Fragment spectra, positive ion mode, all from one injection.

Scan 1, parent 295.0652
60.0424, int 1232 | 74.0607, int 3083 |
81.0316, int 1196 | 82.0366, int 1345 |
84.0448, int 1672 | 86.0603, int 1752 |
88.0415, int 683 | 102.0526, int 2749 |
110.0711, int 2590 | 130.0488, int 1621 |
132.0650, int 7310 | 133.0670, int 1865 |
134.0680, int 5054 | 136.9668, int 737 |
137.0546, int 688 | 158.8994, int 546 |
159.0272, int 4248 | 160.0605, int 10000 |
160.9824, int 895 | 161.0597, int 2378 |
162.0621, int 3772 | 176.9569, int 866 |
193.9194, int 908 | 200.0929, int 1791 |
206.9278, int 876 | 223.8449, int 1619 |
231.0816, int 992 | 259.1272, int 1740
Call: Small ions: 132.0650 C5H10NO3+, 86.0603 C4H8NO+, 84.0448 C4H6NO+, 74.0607 C3H8NO+. Retention 92 s.

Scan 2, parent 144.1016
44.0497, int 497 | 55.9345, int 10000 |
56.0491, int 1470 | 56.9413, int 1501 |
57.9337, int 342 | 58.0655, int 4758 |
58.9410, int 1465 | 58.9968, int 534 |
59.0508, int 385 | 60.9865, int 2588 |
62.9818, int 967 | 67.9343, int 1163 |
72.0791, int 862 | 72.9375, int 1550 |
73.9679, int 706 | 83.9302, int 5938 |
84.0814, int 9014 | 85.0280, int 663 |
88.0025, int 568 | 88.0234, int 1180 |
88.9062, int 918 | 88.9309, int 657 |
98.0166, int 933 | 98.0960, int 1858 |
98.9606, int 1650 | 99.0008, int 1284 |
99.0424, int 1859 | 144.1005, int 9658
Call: Composition C7H14NO2+; not identified further. Much of the strong signal is not assigned to this ion. Retention 96 s.

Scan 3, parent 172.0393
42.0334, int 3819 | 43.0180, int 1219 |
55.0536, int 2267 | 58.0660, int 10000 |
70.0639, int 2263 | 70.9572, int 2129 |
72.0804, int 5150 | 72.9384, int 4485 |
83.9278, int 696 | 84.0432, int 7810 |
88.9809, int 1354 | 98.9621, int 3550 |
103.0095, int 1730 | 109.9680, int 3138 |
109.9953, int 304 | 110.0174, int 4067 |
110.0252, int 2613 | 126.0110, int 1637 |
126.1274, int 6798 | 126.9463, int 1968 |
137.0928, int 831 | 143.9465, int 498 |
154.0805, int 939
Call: Small ions: 58.0660 C3H8N+. Retention 94 s.

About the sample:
Organism: Homo sapiens
Acquired on: 6545 Q-TOF LC/MS
Run details: dose: 5 uL injection; method: reversed-phase LC
Data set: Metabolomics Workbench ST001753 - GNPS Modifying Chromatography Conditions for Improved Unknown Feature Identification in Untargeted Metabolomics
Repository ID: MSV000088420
